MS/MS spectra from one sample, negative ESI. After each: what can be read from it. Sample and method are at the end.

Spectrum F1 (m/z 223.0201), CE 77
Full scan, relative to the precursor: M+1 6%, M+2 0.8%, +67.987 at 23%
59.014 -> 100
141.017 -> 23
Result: Likely salt cluster ion: C6H9O6Na2-. RT = 9.1 min

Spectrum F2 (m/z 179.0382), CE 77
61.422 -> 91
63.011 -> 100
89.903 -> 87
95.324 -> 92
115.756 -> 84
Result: Ion formula C6H11O4S-; adduct and structure open. A better scan would help confirm this. Some main peaks are unassigned, so the spectrum may be mixed. RT = 9.2 min

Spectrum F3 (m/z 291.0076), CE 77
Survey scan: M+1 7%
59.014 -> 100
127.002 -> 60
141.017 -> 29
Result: Ion formula C7H14Cl2N2O4P-; adduct and structure open. A better scan would help confirm this. RT = 9.2 min

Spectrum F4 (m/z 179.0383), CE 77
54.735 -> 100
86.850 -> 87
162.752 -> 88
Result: Ion formula C6H11O4S-; adduct and structure open. A better scan would help confirm this. Some main peaks are unassigned, so the spectrum may be mixed. RT = 9.1 min

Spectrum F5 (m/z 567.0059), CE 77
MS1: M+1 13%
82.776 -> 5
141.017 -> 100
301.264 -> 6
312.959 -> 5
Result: Likely salt cluster ion: C12H21O16PNa5-. A better scan would help confirm this. RT = 9.1 min

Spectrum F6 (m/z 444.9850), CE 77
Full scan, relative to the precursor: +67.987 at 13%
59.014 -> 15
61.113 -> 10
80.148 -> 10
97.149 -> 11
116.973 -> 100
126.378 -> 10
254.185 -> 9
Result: Reads as inorganic or metal-containing ion. A better scan would help confirm this. RT = 9.1 min

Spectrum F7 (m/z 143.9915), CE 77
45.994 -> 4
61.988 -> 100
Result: Likely salt cluster ion: C2H3NO5Na-. RT = 9.2 min

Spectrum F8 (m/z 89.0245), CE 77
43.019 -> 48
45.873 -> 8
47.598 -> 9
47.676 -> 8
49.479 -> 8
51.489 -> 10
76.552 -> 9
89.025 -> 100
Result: Ion formula C3H5O3-; adduct and structure open. A better scan would help confirm this. RT = 9.2 min

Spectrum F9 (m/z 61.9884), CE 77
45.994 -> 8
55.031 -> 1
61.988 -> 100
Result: Ion formula NO3-; adduct and structure open. May be an in-source fragment. RT = 9.1 min

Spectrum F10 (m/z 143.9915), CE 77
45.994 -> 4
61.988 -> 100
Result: Likely salt cluster ion: C2H3NO5Na-. RT = 9.1 min

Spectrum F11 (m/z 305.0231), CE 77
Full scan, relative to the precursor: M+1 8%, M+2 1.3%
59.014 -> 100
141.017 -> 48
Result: Likely salt cluster ion: C8H12O8Na3-. RT = 9.0 min

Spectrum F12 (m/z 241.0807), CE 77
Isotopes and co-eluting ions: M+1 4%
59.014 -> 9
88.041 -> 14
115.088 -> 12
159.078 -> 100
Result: No annotation. RT = 9.1 min

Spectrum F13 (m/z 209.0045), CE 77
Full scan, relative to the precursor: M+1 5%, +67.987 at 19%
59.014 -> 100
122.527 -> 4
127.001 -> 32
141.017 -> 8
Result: Likely salt cluster ion: C5H7O6Na2-. RT = 9.1 min

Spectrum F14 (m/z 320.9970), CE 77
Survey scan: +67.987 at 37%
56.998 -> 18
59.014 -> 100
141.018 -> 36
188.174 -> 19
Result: Likely salt cluster ion: C8H12O8Na2K-. A better scan would help confirm this. RT = 9.1 min

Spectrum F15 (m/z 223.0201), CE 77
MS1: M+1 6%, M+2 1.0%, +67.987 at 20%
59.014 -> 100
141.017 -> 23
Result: Likely salt cluster ion: C6H9O6Na2-. RT = 9.1 min

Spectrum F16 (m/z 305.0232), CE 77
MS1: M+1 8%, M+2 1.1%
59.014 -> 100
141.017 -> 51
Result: Likely salt cluster ion: C8H12O8Na3-. RT = 9.1 min

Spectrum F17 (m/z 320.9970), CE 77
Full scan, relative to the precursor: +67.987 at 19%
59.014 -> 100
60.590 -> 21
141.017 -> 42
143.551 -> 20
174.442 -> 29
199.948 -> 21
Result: Likely salt cluster ion: C8H12O8Na2K-. A better scan would help confirm this. RT = 9.1 min

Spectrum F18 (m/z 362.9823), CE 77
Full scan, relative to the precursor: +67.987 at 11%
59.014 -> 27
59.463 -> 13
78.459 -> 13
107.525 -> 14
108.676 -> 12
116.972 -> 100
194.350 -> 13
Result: Likely salt cluster ion: C8H12O8ClNa4-. RT = 9.2 min

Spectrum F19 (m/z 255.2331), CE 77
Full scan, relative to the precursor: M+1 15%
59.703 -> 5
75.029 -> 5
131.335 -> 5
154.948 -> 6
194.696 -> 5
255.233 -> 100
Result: Best ion formula, uncertain: C16H31O2-. A better scan would help confirm this. RT = 9.2 min

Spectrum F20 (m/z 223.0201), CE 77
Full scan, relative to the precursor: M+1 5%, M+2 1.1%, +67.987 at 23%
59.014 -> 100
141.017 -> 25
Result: Likely salt cluster ion: C6H9O6Na2-. RT = 9.2 min

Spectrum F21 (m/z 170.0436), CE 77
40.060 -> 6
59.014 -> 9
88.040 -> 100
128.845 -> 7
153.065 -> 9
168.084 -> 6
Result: Unassigned. RT = 9.1 min

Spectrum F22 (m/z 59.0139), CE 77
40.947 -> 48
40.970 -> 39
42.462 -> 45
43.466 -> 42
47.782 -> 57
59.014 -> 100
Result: Ion formula C2H3O2-; adduct and structure open. A better scan would help confirm this. Some main peaks are unassigned, so the spectrum may be mixed. RT = 9.1 min

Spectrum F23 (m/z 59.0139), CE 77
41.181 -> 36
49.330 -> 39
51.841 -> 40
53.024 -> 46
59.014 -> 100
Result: Ion formula C2H3O2-; adduct and structure open. A better scan would help confirm this. Some main peaks are unassigned, so the spectrum may be mixed. RT = 9.1 min

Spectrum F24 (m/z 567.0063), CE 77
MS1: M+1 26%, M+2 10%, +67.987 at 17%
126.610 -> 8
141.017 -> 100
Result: Likely salt cluster ion: C12H21O16PNa5-. A better scan would help confirm this. RT = 9.2 min

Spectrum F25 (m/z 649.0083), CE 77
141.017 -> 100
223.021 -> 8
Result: Likely salt cluster ion: C14H24O18PNa6-. A better scan would help confirm this. RT = 9.0 min

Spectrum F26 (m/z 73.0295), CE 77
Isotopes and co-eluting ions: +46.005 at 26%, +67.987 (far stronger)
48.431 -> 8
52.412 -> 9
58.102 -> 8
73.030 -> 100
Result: Best ion formula, uncertain: C3H5O2-. A better scan would help confirm this. RT = 9.2 min

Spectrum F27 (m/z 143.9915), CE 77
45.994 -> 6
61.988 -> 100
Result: Likely salt cluster ion: C2H3NO5Na-. RT = 9.0 min

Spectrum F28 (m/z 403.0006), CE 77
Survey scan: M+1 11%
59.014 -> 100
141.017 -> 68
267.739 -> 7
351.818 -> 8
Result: Likely salt cluster ion: C10H15O10Na3K-. A better scan would help confirm this. RT = 9.1 min

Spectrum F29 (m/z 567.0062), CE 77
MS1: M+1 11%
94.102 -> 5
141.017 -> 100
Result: Likely salt cluster ion: C12H21O16PNa5-. A better scan would help confirm this. RT = 9.0 min

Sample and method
Species: Escherichia coli
Mass spectrometer: Thermo Orbitrap Exploris 240
Run details: time: 2 h; strain: clinical isolate; material: bacterial cell pellet; treatment: untreated growth control; timepoint: 2h; sample source: E coli bacteria medium supernatant
Dataset: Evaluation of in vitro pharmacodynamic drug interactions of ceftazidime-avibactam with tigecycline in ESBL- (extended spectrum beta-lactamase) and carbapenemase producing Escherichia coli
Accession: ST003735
